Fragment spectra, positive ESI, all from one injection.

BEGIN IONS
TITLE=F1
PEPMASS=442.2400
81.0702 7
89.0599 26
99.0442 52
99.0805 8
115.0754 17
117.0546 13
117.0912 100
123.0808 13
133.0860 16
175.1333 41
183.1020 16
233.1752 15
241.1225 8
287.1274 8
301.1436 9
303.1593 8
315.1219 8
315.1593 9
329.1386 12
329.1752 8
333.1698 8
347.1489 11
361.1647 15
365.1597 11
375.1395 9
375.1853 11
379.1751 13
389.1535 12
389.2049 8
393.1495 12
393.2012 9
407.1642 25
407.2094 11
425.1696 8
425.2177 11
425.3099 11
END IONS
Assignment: Low-mass fragments fit 133.0860 C6H13O3+, 123.0808 C8H11O+, 117.0912 C6H13O2+, 117.0546 C5H9O3+, 115.0754 C6H11O2+, 99.0805 C6H11O+, 99.0442 C5H7O2+, 89.0599 C4H9O2+, 81.0702 C6H9+. It comes off at 7.1 min.

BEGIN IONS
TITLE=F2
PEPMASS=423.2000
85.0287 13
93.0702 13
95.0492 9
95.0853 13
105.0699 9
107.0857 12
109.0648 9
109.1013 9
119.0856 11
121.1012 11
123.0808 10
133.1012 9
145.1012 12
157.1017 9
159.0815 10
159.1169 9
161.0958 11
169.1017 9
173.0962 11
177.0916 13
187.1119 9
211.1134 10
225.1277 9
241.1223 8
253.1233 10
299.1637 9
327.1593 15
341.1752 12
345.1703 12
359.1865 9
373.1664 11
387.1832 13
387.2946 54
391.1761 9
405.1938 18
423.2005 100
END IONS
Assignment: Likely formula C22H30O8 ([M+H]+, ion C22H31O8+). This scan alone may not settle the call. It comes off at 7.1 min.
Fragment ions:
85.0287 C4H5O2+
93.0702 C7H9+
95.0492 C6H7O+
95.0853 C7H11+
105.0699 C8H9+
107.0857 C8H11+
109.0648 C7H9O+
109.1013 C8H13+
119.0856 C9H11+
121.1012 C9H13+
123.0808 C8H11O+
133.1012 C10H13+
145.1012 C11H13+
157.1017 C12H13+
159.1169 C12H15+
161.0958 C11H13O+
169.1017 C13H13+
173.0962 C12H13O+
177.0916 C11H13O2+
187.1119 C13H15O+
225.1277 C16H17O+
241.1223 C16H17O2+
299.1637 C19H23O3+
327.1593 C20H23O4+ loss of C2H8O4
341.1752 C21H25O4+ loss of CH6O4
345.1703 C20H25O5+ loss of C2H6O3
359.1865 C21H27O5+ loss of CH2O2 + H2O
391.1761 C21H27O7+ loss of CH4O
423.2005 C22H31O8+ (precursor)

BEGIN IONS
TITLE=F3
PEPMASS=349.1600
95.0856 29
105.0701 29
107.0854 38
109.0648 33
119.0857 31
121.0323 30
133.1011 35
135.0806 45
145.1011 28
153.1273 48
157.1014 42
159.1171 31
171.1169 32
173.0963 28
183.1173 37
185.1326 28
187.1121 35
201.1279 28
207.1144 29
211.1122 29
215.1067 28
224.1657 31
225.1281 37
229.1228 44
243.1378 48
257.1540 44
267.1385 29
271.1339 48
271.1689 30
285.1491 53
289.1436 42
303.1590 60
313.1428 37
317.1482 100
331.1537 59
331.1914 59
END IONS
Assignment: Probably not a sample metabolite as such: calcium adduct ion, CaC14H31NO4S+. It comes off at 7.1 min.

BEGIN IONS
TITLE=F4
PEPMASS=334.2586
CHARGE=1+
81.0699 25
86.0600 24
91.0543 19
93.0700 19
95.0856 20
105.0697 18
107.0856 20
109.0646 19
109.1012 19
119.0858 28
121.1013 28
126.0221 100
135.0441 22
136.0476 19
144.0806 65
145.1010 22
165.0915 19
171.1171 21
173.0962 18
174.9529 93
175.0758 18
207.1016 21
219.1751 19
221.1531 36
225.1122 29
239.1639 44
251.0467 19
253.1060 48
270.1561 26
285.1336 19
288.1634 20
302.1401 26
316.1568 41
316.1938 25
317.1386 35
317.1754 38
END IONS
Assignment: Composition C17H36NO5+; not identified further. This scan alone may not settle the call. It comes off at 7.2 min.

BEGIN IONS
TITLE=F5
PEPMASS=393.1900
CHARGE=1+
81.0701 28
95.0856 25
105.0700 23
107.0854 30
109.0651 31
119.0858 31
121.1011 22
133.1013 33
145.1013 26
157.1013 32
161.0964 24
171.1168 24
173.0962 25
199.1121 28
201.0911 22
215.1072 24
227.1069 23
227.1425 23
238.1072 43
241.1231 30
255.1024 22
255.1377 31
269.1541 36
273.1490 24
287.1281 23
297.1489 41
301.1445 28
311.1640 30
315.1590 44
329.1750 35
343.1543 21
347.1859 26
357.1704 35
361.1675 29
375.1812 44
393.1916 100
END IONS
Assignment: Likely formula C21H28O7 ([M+H]+, ion C21H29O7+). It comes off at 7.1 min.
Fragment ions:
81.0701 C6H9+
95.0856 C7H11+
105.0700 C8H9+
107.0854 C8H11+
109.0651 C7H9O+
119.0858 C9H11+
121.1011 C9H13+
133.1013 C10H13+
145.1013 C11H13+
157.1013 C12H13+
161.0964 C11H13O+
171.1168 C13H15+
173.0962 C12H13O+
199.1121 C14H15O+
201.0911 C13H13O2+
215.1072 C14H15O2+
227.1069 C15H15O2+
227.1425 C16H19O+
241.1231 C16H17O2+
255.1377 C17H19O2+
269.1541 C18H21O2+
273.1490 C17H21O3+
287.1281 C17H19O4+
297.1489 C19H21O3+ loss of C2H8O4
301.1445 C18H21O4+ loss of C3H8O3
311.1640 C20H23O3+ loss of CH6O4
315.1590 C19H23O4+ loss of C2H6O3
329.1750 C20H25O4+ loss of CH2O2 + H2O
343.1543 C20H23O5+ loss of CH6O2
347.1859 C20H27O5+ loss of CH2O2
357.1704 C21H25O5+ loss of 2 H2O
375.1812 C21H27O6+ loss of H2O
393.1916 C21H29O7+ (precursor)

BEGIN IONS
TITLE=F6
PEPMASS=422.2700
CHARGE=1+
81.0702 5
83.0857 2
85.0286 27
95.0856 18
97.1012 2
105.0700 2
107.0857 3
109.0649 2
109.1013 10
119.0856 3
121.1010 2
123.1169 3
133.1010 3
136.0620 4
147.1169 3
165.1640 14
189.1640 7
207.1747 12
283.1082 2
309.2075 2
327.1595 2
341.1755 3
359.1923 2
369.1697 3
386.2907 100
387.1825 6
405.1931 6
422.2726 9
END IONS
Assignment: Low-mass fragments fit 165.1640 C12H21+, 109.1013 C8H13+, 95.0856 C7H11+, 85.0286 C4H5O2+. It comes off at 7.2 min.

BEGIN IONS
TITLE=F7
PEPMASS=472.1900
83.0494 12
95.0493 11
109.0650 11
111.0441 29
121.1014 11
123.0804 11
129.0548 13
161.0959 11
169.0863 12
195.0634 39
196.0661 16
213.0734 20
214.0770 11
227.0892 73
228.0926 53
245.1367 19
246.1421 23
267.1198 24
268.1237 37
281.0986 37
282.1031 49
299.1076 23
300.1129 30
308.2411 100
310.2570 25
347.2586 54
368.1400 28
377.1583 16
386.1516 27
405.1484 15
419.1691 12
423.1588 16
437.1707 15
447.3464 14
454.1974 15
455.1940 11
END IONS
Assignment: Low-mass fragments fit 169.0863 C9H13O3+, 129.0548 C6H9O3+, 123.0804 C8H11O+, 121.1014 C9H13+, 111.0441 C6H7O2+, 109.0650 C7H9O+, 95.0493 C6H7O+, 83.0494 C5H7O+. It comes off at 7.2 min.

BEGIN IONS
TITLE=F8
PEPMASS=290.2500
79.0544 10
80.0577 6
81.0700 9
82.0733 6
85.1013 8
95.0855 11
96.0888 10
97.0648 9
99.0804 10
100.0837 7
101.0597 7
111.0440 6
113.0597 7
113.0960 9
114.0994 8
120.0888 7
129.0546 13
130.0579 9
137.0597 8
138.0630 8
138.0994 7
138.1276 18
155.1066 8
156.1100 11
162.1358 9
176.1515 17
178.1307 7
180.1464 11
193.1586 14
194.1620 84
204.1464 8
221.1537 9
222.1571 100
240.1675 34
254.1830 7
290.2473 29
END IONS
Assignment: Low-mass fragments fit 85.1013 C6H13+, 81.0700 C6H9+, 79.0544 C6H7+. It comes off at 7.2 min.

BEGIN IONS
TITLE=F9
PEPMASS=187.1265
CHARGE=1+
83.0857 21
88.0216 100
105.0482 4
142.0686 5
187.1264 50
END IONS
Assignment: Likely 3-cyclohexyl-1,1-dimethylthiourea, CN(C)C(=S)NC1CCCCC1 (C9H18N2S, [M+H]+). It comes off at 7.2 min.
Fragment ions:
83.0857 C6H11+
88.0216 C3H6NS+ loss of C6H13N
142.0686 C7H12NS+ loss of C2H7N
187.1264 C9H19N2S+ (precursor)
Candidates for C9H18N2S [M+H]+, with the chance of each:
3-cyclohexyl-1,1-dimethylthiourea, CN(C)C(=S)NC1CCCCC1 0.76
not listed 0.24

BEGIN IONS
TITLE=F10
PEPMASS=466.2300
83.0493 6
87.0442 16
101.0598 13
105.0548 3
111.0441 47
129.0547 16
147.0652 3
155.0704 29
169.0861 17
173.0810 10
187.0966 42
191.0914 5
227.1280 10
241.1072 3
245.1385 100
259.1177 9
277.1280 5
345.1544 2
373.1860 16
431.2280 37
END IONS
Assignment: Best ion formula, uncertain: C20H36NO11+. It comes off at 7.2 min.
Fragment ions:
83.0493 C5H7O+
87.0442 C4H7O2+
101.0598 C5H9O2+
111.0441 C6H7O2+
129.0547 C6H9O3+
155.0704 C8H11O3+
169.0861 C9H13O3+
173.0810 C8H13O4+
187.0966 C9H15O4+
191.0914 C8H15O5+
227.1280 C12H19O4+
245.1385 C12H21O5+
259.1177 C12H19O6+
277.1280 C12H21O7+
373.1860 C18H29O8+ loss of C2H7NO3
Candidates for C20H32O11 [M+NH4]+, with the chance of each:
CC(O)CC(=O)OC(C)CC(=O)OC(C)CC(=O)OC(C)CC(=O)OC(C)CC(=O)O 0.36
not listed 0.64

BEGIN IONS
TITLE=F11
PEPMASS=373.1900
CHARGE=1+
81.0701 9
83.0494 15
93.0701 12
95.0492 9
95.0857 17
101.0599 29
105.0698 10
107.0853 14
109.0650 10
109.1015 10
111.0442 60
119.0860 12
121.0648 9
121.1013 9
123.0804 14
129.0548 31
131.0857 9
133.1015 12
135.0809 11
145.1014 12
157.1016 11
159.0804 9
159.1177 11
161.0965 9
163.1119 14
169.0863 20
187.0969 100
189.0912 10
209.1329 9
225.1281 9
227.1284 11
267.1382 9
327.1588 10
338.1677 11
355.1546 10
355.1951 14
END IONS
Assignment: The ion at 187.0969 would be the monomer if this is a proton-bound dimer. Low-mass fragments fit 169.0863 C9H13O3+, 163.1119 C11H15O+, 157.1016 C12H13+, 145.1014 C11H13+, 135.0809 C9H11O+, 133.1015 C10H13+, 131.0857 C10H11+, 129.0548 C6H9O3+, 123.0804 C8H11O+, 121.1013 C9H13+, 121.0648 C8H9O+, 119.0860 C9H11+, 111.0442 C6H7O2+, 109.1015 C8H13+, 109.0650 C7H9O+, 107.0853 C8H11+, 105.0698 C8H9+, 101.0599 C5H9O2+, 95.0857 C7H11+, 95.0492 C6H7O+, 93.0701 C7H9+, 83.0494 C5H7O+, 81.0701 C6H9+. It comes off at 7.3 min.

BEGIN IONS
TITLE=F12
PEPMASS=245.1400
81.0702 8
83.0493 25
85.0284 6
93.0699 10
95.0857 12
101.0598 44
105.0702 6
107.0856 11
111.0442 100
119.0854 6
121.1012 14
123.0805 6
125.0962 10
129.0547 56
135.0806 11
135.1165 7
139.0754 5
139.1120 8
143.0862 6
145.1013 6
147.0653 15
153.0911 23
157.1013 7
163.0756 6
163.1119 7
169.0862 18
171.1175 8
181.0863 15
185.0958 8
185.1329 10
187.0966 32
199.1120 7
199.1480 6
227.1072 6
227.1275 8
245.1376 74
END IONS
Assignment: Low-mass fragments fit 171.1175 C13H15+, 169.0862 C9H13O3+, 153.0911 C9H13O2+, 147.0653 C6H11O4+, 139.1120 C9H15O+, 139.0754 C8H11O2+, 135.1165 C10H15+, 129.0547 C6H9O3+, 125.0962 C8H13O+, 123.0805 C8H11O+, 121.1012 C9H13+, 111.0442 C6H7O2+, 107.0856 C8H11+, 101.0598 C5H9O2+, 95.0857 C7H11+, 93.0699 C7H9+, 85.0284 C4H5O2+, 83.0493 C5H7O+, 81.0702 C6H9+. It comes off at 7.2 min.

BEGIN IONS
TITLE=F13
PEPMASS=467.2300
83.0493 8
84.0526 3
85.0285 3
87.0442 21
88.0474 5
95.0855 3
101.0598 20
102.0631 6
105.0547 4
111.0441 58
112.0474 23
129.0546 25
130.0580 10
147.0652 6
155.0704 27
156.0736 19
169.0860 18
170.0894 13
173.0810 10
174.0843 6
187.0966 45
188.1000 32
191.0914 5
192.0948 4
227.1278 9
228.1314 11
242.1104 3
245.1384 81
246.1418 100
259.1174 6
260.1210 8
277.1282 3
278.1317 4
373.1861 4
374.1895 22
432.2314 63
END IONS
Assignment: Likely formula C20H32O11 ([M+NH4]+, ion C20H36NO11+). The selected precursor is its M+1 isotope peak. It comes off at 7.2 min.

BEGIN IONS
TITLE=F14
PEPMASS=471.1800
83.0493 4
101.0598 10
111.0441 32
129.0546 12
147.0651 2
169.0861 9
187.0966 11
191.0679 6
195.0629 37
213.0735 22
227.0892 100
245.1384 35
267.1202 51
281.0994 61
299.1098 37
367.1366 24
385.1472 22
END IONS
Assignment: Low-mass fragments fit 169.0861 C9H13O3+, 129.0546 C6H9O3+, 111.0441 C6H7O2+, 101.0598 C5H9O2+. It comes off at 7.2 min.

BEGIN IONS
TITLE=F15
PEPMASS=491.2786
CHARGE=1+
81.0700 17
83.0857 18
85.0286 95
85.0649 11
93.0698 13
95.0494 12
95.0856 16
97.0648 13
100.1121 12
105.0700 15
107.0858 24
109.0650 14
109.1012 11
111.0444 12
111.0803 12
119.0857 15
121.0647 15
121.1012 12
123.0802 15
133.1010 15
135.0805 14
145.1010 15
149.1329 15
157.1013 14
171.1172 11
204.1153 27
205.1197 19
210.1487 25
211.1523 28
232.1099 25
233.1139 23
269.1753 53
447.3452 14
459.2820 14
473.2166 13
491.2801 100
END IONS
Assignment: Low-mass fragments fit 171.1172 C13H15+, 157.1013 C12H13+, 149.1329 C11H17+, 145.1010 C11H13+, 135.0805 C9H11O+, 133.1010 C10H13+, 123.0802 C8H11O+, 121.1012 C9H13+, 121.0647 C8H9O+, 119.0857 C9H11+, 111.0803 C7H11O+, 111.0444 C6H7O2+, 109.1012 C8H13+, 109.0650 C7H9O+, 107.0858 C8H11+, 105.0700 C8H9+, 100.1121 C6H14N+, 97.0648 C6H9O+, 95.0856 C7H11+, 95.0494 C6H7O+, 93.0698 C7H9+, 85.0649 C5H9O+, 85.0286 C4H5O2+, 83.0857 C6H11+, 81.0700 C6H9+. Formula candidates: C23H43N2O7S+ (score 0.11, explains 86%). It comes off at 7.2 min.

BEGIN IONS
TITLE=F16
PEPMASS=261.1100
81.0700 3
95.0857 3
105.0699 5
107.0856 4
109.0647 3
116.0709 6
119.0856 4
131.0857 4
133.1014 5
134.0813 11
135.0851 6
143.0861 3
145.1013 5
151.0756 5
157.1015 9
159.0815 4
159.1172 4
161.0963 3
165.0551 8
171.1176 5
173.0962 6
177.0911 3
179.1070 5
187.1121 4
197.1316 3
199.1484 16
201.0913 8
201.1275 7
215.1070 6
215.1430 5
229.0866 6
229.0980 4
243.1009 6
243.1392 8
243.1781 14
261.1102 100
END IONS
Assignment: Likely formula C13H18O4 ([M+Na]+, ion C13H18NaO4+). This scan alone may not settle the call. It comes off at 7.3 min.
Fragment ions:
81.0700 C6H9+
95.0857 C7H11+
105.0699 C8H9+
107.0856 C8H11+
109.0647 C7H9O+
119.0856 C9H11+
131.0857 C10H11+
133.1014 C10H13+
143.0861 C11H11+
145.1013 C11H13+
151.0756 C9H11O2+
157.1015 C12H13+
159.0815 C11H11O+
159.1172 C12H15+
161.0963 C11H13O+
165.0551 C9H9O3+ loss of C4H9NaO
173.0962 C12H13O+ loss of CH5NaO3
177.0911 C11H13O2+ loss of C2H5NaO2
179.1070 C11H15O2+ loss of C2H3NaO2
187.1121 C13H15O+ loss of H3NaO3
201.0913 C13H13O2+ loss of H5NaO2
261.1102 C13H18NaO4+ (precursor)

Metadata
Source given for the study: environmental samples
Instrument: Q Exactive
Extract: solid-phase extraction (PPL)
Setting: coral reef, Moorea
Material: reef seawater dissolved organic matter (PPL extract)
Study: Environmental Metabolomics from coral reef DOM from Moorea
